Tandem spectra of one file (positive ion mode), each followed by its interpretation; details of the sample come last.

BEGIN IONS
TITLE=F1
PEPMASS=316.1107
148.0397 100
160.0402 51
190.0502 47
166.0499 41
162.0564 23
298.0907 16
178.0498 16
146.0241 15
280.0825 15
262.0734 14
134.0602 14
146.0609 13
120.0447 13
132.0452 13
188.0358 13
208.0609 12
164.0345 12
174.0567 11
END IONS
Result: Probably not a sample metabolite as such: calcium adduct ion, CaC12H22NO6+. RT 0.6 min.

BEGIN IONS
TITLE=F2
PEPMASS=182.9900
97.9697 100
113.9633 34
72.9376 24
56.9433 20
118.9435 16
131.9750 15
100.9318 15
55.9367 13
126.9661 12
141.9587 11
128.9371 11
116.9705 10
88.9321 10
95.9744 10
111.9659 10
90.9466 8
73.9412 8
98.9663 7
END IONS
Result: Likely inorganic or metal-containing ion. RT 1.5 min.

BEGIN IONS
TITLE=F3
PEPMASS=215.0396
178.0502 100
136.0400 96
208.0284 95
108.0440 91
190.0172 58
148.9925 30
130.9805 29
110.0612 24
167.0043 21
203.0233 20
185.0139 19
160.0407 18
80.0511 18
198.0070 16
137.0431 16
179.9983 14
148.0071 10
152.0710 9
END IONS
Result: Probably not a sample metabolite as such: calcium adduct ion, CaC8H14NOCl+. RT 3.0 min.

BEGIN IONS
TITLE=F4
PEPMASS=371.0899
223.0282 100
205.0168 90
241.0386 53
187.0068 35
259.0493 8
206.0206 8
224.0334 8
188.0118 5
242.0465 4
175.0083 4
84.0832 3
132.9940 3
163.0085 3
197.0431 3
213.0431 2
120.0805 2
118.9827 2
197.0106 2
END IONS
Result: Likely metal adduct ion. RT 3.6 min.

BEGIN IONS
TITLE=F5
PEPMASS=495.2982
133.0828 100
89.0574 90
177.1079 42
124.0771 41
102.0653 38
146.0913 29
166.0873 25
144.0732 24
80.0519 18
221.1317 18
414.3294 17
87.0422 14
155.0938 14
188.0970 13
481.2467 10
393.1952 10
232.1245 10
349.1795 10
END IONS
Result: Ion formula probably C27H44NO5S+. The selected precursor is its M+1 isotope peak. RT 4.5 min.

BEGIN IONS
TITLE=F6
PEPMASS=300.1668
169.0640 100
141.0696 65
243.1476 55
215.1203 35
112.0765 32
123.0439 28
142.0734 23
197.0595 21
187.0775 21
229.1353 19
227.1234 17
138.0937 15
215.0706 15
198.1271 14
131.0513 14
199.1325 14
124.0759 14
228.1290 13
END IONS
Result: Probably not a sample metabolite as such: calcium adduct ion, CaC14H30NOS+. RT 5.1 min.

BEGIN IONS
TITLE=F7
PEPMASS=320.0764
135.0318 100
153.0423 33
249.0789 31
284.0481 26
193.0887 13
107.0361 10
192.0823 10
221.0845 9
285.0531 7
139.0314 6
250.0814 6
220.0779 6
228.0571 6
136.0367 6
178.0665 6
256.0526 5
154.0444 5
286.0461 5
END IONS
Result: Probably not a sample metabolite as such: calcium adduct ion, CaC13H18N3O2S+. RT 5.3 min.

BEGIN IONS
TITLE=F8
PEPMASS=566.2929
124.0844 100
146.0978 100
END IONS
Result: Ion formula probably C31H45KNO6+. Another ion of the same compound would help confirm this. RT 6.5 min.

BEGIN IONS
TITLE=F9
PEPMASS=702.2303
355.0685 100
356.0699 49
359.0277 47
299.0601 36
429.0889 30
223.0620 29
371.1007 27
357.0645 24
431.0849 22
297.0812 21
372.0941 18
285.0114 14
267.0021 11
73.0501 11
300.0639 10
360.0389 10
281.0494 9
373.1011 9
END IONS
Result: Likely siloxane background ion. RT 10.0 min.

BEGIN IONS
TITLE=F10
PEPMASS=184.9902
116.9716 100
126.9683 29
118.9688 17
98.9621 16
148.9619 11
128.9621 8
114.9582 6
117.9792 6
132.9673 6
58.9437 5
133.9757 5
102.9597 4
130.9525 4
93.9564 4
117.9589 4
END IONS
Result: Likely inorganic or metal-containing ion. RT 10.4 min.

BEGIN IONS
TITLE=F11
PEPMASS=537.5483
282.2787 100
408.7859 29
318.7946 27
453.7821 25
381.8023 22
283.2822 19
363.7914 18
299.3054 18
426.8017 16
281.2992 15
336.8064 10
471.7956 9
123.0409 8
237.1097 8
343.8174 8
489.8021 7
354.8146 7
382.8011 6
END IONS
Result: Likely inorganic or metal-containing ion. RT 10.8 min.

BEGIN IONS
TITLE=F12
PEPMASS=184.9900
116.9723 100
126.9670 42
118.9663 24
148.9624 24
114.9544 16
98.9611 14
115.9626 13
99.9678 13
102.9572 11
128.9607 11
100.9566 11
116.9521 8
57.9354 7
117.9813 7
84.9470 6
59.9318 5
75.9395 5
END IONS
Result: Likely inorganic or metal-containing ion. RT 10.9 min.

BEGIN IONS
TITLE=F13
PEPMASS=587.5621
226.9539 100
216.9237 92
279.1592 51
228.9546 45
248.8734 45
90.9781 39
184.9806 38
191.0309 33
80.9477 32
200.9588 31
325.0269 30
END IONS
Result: Likely inorganic or metal-containing ion. A better scan would help confirm this. RT 11.2 min.

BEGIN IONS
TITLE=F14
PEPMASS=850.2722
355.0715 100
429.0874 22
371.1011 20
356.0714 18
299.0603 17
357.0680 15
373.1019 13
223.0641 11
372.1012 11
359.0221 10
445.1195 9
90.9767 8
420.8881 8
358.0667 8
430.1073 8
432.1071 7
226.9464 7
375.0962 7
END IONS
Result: Likely siloxane background ion. RT 11.4 min.

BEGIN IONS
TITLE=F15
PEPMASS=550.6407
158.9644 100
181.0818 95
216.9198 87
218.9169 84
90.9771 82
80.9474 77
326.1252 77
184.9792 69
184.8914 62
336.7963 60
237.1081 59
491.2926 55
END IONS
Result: Likely inorganic or metal-containing ion. A better scan would help confirm this. RT 11.7 min.

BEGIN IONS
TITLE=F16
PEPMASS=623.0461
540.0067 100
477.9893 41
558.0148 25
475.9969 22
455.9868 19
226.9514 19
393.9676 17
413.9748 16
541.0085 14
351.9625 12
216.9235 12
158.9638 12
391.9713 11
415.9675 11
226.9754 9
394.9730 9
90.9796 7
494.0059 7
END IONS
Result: Likely inorganic or metal-containing ion. A better scan would help confirm this. RT 11.8 min.

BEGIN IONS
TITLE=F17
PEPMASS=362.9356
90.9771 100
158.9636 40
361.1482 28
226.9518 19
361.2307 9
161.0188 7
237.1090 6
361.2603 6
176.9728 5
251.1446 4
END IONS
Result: Likely inorganic or metal-containing ion. RT 12.2 min.

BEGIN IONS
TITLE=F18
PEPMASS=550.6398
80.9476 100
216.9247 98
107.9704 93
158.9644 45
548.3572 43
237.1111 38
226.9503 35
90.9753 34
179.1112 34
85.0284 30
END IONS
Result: Likely inorganic or metal-containing ion. A better scan would help confirm this. RT 12.2 min.

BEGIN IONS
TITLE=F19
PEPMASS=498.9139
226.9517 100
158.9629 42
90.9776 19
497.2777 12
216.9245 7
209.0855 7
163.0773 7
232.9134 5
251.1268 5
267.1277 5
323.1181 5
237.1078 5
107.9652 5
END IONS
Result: Likely inorganic or metal-containing ion. RT 12.4 min.

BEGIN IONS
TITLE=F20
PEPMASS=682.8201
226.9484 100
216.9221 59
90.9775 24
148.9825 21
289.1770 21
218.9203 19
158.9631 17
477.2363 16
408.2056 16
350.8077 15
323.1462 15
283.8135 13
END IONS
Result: Likely inorganic or metal-containing ion. RT 12.6 min.

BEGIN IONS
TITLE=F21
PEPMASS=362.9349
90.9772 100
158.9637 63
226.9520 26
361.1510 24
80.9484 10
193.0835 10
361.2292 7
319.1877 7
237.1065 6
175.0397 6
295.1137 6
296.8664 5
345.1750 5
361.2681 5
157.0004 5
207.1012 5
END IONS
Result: Likely inorganic or metal-containing ion. RT 12.7 min.

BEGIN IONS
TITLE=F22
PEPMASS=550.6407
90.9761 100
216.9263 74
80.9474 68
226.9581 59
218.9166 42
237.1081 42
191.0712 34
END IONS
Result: Likely inorganic or metal-containing ion. RT 12.8 min.

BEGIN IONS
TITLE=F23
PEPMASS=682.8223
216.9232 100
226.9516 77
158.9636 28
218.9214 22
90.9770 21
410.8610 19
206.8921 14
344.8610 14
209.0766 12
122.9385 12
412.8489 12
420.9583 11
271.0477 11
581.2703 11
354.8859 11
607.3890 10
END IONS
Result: Likely inorganic or metal-containing ion. RT 13.0 min.

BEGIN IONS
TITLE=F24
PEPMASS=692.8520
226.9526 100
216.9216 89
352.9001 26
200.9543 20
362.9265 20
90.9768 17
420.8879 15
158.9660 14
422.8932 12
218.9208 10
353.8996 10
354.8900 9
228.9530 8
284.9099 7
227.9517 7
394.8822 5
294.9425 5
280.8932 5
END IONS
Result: Likely inorganic or metal-containing ion. RT 13.1 min.

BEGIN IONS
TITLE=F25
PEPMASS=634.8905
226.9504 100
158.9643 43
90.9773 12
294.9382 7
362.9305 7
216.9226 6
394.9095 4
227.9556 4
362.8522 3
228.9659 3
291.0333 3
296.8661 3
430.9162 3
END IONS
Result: Likely inorganic or metal-containing ion. RT 13.1 min.

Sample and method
Species: Homo sapiens
MS platform: maXis
Preparation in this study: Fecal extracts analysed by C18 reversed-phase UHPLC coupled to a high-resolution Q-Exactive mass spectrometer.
Sample: clinical group: ulcerative colitis; material: feces
Study: IBD Severity Part 2 Human Samples
Tags: Human, IBD, Fecal, Serum
